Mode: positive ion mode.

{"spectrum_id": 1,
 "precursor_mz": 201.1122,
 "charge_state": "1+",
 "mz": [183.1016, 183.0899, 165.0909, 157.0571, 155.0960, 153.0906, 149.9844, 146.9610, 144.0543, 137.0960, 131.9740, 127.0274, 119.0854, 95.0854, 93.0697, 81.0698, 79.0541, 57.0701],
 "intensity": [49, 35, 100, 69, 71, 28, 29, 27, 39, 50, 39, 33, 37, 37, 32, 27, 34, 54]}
C10H17O4+; most likely C10H16O4 as [M+H]+. No structure assigned. Observed at 154 s.

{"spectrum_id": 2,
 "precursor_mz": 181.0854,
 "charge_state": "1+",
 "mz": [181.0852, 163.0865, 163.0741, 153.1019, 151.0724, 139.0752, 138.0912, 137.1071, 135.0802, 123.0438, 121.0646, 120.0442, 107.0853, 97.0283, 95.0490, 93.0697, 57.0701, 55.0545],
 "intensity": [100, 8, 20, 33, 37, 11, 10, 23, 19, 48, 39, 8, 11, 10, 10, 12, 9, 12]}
C10H13O3+; most likely C10H12O3 as [M+H]+. No structure assigned. Confidence 0.84. Observed at 154 s.
Annotated peaks: 55.0545 = C4H7+ loss of C6H6O3; 57.0701 = C4H9+ loss of C6H4O3; 93.0697 = C7H9+ loss of C3H4O3; 95.0490 = C6H7O+ loss of C4H6O2; 97.0283 = C5H5O2+ loss of C5H8O; 107.0853 = C8H11+ loss of C2H2O3; 121.0646 = C8H9O+ loss of C2H4O2; 123.0438 = C7H7O2+ loss of C3H6O; 135.0802 = C9H11O+ loss of CH2O2; 139.0752 = C8H11O2+ loss of C2H2O; 181.0852 = C10H13O3+ (precursor)

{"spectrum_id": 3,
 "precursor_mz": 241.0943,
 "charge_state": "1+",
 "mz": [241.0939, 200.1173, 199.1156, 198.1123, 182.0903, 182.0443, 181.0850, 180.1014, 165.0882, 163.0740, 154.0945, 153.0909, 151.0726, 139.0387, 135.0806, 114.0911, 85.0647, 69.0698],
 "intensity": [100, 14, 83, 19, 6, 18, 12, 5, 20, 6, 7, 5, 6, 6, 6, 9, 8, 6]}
The ion is C12H14N2NaO2+. Another ion of the same compound would help confirm this. Observed at 155 s.

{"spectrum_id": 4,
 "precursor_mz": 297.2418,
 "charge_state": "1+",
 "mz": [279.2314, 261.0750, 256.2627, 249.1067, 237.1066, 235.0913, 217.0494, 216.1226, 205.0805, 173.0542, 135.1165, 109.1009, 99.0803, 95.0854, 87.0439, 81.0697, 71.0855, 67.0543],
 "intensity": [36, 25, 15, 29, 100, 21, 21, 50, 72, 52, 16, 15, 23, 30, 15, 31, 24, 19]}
The ion is C18H33O3+. Much of the strong signal is not assigned to this ion. Observed at 155 s.

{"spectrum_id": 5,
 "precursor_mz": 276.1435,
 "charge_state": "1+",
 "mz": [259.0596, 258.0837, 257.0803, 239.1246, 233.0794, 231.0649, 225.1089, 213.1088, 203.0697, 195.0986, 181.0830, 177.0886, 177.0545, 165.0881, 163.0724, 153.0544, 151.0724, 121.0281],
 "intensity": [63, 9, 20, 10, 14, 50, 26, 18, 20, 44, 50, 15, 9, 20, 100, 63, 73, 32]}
C12H22NO6+; most likely C12H18O6 as [M+NH4]+. No structure assigned. Much of the strong signal is not assigned to this ion. Observed at 155 s.

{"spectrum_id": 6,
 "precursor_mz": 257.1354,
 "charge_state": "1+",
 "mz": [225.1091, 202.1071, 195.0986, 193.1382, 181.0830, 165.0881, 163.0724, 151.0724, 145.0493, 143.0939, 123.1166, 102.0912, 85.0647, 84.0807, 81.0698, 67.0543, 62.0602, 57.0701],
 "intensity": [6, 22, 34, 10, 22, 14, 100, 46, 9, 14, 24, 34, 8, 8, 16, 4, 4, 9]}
Fragments with one fitting formula: 102.0912 C5H12NO+, 85.0647 C5H9O+, 84.0807 C5H10N+, 81.0698 C6H9+, 57.0701 C4H9+. Observed at 156 s.

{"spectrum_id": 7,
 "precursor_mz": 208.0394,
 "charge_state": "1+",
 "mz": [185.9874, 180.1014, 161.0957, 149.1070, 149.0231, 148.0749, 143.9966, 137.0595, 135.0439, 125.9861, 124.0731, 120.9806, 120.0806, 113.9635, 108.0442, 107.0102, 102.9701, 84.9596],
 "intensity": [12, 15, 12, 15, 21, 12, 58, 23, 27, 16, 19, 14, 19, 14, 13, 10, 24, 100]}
Likely calcium adduct ion: CaC7H10N3O2+. This scan alone may not settle the call. Confidence 0.78. Observed at 157 s.

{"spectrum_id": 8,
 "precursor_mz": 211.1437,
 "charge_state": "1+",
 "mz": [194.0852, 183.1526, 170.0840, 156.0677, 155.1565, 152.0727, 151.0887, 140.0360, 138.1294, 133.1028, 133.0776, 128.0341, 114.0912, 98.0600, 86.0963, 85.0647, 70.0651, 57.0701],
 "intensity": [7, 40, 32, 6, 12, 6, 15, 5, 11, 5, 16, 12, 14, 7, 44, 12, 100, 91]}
Fragments with one fitting formula: 114.0912 C6H12NO+, 98.0600 C5H8NO+, 86.0963 C5H12N+, 85.0647 C5H9O+, 70.0651 C4H8N+, 57.0701 C4H9+. Often a marker: 86.0963 (leucine or isoleucine immonium), 70.0651 (proline immonium); isomers are possible. Ranked ion formulas (unconfirmed): C11H19N2O2+ (score 0.24, explains 44%). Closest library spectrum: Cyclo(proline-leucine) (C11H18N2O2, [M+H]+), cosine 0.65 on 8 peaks; too weak to name it. Observed at 157 s.

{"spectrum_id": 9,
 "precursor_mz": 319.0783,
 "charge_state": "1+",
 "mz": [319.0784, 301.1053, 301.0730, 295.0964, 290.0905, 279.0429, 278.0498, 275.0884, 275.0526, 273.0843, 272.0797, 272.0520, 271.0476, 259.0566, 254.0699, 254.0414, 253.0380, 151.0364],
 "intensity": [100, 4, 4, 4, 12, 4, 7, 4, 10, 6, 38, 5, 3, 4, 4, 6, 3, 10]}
C14H16NaO7+; most likely C14H16O7 as [M+Na]+. No structure assigned. Observed at 157 s.

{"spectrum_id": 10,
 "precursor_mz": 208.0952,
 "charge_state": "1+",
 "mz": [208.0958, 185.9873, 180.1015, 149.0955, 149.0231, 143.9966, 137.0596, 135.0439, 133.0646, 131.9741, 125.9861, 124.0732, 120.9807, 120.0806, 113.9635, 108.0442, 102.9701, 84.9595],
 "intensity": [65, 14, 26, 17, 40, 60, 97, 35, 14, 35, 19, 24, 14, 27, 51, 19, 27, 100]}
Losses from the precursor: CO to 180.1015, C3H9N to 149.0231, C2H5NO2 to 133.0646. Fragments with one fitting formula: 149.0955 C10H13O+, 137.0596 C8H9O2+, 120.0806 C8H10N+, 108.0442 C6H6NO+. Often a marker: 120.0806 (phenylalanine immonium); isomers are possible. Observed at 158 s.

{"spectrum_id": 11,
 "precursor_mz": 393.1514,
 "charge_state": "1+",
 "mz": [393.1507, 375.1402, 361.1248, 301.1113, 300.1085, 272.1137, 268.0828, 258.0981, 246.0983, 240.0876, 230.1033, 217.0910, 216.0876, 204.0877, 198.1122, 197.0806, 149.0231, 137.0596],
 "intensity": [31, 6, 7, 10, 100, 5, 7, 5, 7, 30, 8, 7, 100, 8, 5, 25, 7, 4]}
[M+H]+ of C16H20N6O6; best candidate, uncertain: COC(=O)NC(C(=O)OC)C(O)Cc1c(C)nc2n(C)c3nc[nH]c3c(=O)n12. Likely class: Carboxylic acids and derivatives. Confidence 0.66. Observed at 159 s.
Annotated peaks: 137.0596 = C8H9O2+; 149.0231 = C8H5O3+; 197.0806 = C10H13O4+ loss of C6H8N6O2; 198.1122 = C10H16NO3+ loss of C6H5N5O3; 204.0877 = C9H10N5O+ loss of C7H11NO5; 216.0876 = C10H10N5O+ loss of C6H11NO5; 230.1033 = C11H12N5O+ loss of C5H9NO5; 240.0876 = C12H10N5O+ loss of C4H11NO5; 246.0983 = C11H12N5O2+ loss of C5H9NO4; 258.0981 = C12H12N5O2+ loss of C4H9NO4; 268.0828 = C13H10N5O2+ loss of C3H11NO4; 272.1137 = C13H14N5O2+ loss of C3H7NO4; 300.1085 = C14H14N5O3+ loss of C2H7NO3; 361.1248 = C15H17N6O5+ loss of CH4O; 375.1402 = C16H19N6O5+ loss of H2O; 393.1507 = C16H21N6O6+ (precursor)
Chance of each structure for C16H20N6O6 [M+H]+: COC(=O)NC(C(=O)OC)C(O)Cc1c(C)nc2n(C)c3nc[nH]c3c(=O)n12 (0.66); COC(=O)NC(CC(O)c1c(C)nc2n(C)c3nc[nH]c3c(=O)n12)C(=O)OC (in silico) (0.03); something else (0.31)

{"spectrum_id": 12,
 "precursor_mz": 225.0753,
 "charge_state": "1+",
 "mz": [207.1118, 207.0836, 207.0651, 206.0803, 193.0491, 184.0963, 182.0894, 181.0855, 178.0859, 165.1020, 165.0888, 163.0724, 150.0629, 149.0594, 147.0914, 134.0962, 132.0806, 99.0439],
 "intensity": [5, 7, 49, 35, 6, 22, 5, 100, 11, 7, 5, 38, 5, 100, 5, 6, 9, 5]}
C11H13O5+; most likely C11H12O5 as [M+H]+. No structure assigned. This scan alone may not settle the call. Confidence 0.72. Observed at 159 s.
Annotated peaks: 99.0439 = C5H7O2+ loss of C6H6O3; 149.0594 = C9H9O2+ loss of C2H4O3; 181.0855 = C10H13O3+ loss of CO2; 193.0491 = C10H9O4+ loss of CH4O; 207.0651 = C11H11O4+ loss of H2O

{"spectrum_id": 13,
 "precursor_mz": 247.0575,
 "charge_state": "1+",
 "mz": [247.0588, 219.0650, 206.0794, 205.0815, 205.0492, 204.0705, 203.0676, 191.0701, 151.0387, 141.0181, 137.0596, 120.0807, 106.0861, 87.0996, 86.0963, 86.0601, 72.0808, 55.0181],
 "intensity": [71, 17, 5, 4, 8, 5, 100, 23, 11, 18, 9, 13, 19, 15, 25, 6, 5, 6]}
Losses from the precursor: CO2 to 203.0676. Fragments with one fitting formula: 141.0181 C6H5O4+, 137.0596 C8H9O2+, 106.0861 C4H12NO2+, 86.0963 C5H12N+, 86.0601 C4H8NO+, 55.0181 C3H3O+. Often a marker: 86.0963 (leucine or isoleucine immonium); isomers are possible. Observed at 160 s.

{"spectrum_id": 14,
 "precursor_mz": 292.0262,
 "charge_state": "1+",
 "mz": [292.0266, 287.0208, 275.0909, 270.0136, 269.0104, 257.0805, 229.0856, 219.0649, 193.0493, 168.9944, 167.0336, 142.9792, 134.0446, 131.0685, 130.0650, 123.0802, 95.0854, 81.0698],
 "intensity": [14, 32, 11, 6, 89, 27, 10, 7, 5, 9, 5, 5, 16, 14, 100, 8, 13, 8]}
Fragments with one fitting formula: 130.0650 C9H8N+, 81.0698 C6H9+. Often a marker: 130.0650 (indole methylene); isomers are possible. Observed at 160 s.

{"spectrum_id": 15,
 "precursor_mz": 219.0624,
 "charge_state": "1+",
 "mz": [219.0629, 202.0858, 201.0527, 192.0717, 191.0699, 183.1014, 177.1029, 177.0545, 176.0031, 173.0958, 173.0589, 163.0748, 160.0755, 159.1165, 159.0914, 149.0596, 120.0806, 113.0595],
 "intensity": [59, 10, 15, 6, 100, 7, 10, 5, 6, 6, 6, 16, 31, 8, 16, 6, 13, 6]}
Losses from the precursor: H2O to 201.0527. Fragments with one fitting formula: 113.0595 C6H9O2+. Observed at 161 s.

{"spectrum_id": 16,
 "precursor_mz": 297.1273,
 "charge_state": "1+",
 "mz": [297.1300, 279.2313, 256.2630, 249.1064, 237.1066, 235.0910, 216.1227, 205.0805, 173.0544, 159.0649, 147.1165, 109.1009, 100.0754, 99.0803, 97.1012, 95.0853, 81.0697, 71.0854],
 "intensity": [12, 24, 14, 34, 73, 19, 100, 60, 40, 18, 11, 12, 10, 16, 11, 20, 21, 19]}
Tentative composition C9H18N6NaO4+. Confidence 0.55. Observed at 161 s.
Annotated peaks: 71.0854 = C5H11+; 100.0754 = C5H10NO+ loss of C4H8N5NaO3; 205.0805 = C6H10N6NaO+ loss of C3H8O3; 235.0910 = C7H12N6NaO2+ loss of C2H6O2; 237.1066 = C7H14N6NaO2+ loss of C2H4O2; 249.1064 = C8H14N6NaO2+ loss of CH4O2; 297.1300 = C9H18N6NaO4+ (precursor)
Chance of each structure for C9H18N6O4 [M+Na]+: COCNc1nc(NCOC)nc(N(CO)CO)n1 (0.08); COCN(COC)c1nc(N)nc(N(CO)CO)n1 (0.07); COCN(CO)c1nc(N)nc(N(CO)COC)n1 (in silico) (0.07); something else (0.78)

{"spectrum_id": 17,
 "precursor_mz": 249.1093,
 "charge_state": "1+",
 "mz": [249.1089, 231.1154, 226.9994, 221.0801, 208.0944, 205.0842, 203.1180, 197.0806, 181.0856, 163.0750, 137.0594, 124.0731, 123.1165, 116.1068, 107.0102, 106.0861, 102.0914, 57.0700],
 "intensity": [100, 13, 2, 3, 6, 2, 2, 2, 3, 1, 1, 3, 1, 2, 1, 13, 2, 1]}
The ion is C12H18NaO4+. Another ion of the same compound would help confirm this. Observed at 162 s.

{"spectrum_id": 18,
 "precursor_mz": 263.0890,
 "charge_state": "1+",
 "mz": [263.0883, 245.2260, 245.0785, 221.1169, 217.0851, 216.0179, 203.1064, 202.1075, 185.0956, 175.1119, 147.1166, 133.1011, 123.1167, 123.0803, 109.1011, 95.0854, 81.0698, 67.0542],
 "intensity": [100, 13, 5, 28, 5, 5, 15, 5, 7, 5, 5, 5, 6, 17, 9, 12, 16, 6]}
C12H16NaO5+; most likely C12H16O5 as [M+Na]+. No structure assigned. This scan alone may not settle the call. Confidence 0.82. Observed at 162 s.
Annotated peaks: 67.0542 = C5H7+ loss of C7H9NaO5; 81.0698 = C6H9+ loss of C6H7NaO5; 95.0854 = C7H11+ loss of C5H5NaO5; 109.1011 = C8H13+ loss of C4H3NaO5; 123.0803 = C8H11O+ loss of C4H5NaO4; 123.1167 = C9H15+ loss of C3HNaO5; 133.1011 = C10H13+ loss of C2H3NaO5; 245.0785 = C12H14NaO4+ loss of H2O; 263.0883 = C12H16NaO5+ (precursor)

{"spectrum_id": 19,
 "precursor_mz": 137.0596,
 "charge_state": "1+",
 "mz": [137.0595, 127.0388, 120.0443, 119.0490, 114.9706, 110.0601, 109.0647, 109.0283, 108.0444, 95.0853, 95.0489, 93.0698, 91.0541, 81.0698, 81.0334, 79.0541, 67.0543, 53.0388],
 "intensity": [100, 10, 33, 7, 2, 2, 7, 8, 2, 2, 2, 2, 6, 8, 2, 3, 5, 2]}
The ion is C8H9O2+. Observed at 162 s.

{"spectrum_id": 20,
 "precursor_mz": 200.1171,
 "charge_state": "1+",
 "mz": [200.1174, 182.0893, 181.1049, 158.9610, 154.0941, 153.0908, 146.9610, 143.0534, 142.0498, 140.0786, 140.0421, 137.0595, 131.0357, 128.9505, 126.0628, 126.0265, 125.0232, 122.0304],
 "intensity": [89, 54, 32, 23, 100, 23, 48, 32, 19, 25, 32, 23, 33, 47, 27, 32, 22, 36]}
Fragments with one fitting formula: 142.0498 C6H8NO3+. Observed at 163 s.

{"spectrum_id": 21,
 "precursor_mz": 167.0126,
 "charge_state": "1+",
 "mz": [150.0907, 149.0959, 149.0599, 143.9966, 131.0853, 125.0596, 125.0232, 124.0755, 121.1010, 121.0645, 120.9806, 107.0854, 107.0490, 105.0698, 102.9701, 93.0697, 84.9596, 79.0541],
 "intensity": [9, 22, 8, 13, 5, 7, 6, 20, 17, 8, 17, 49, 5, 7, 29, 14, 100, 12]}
Likely calcium adduct ion: CaC5H7N2O2+. This scan alone may not settle the call. Confidence 0.87. Observed at 163 s.

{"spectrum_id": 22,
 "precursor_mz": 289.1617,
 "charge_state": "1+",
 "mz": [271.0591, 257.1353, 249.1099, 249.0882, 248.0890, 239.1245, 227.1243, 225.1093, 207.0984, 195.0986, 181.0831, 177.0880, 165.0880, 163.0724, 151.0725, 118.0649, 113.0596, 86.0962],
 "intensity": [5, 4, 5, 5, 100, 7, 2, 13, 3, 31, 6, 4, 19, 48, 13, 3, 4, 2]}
Tentative composition C10H21N6O4+. Observed at 164 s.

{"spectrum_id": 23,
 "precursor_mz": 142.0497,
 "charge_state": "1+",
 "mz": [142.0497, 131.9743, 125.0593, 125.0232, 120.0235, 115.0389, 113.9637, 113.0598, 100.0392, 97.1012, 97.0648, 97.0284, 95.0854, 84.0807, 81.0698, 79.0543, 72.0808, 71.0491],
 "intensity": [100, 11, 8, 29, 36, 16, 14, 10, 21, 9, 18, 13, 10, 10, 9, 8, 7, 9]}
The ion is C6H8NO3+. This scan alone may not settle the call. Observed at 164 s.

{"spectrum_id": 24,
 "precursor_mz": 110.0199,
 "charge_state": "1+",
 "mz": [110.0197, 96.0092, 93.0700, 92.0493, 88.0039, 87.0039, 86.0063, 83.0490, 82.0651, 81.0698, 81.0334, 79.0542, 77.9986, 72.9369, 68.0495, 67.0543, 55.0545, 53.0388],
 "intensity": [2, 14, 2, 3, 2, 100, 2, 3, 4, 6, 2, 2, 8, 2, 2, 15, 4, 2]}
No annotation. Observed at 165 s.

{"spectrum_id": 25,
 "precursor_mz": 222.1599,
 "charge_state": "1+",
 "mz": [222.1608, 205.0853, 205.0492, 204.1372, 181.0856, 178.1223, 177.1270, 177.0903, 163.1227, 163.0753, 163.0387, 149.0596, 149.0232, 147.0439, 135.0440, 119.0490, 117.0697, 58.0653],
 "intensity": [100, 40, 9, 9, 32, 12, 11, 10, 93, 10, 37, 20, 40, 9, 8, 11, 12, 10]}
Tentative composition C12H20N3O+. Observed at 165 s.

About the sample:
Organism or sample type: Alternaria
Instrument: Q Exactive
Study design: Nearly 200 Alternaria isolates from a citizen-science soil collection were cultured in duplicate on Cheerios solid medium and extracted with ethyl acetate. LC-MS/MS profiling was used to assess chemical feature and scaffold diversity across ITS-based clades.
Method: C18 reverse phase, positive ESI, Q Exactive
Extract: ethyl acetate
Time: 3 weeks
Material: fungal culture extract
Study: Chemical and Genetic Fungal Diversity
Tags: LCMS, ALTERNARIA
Accession: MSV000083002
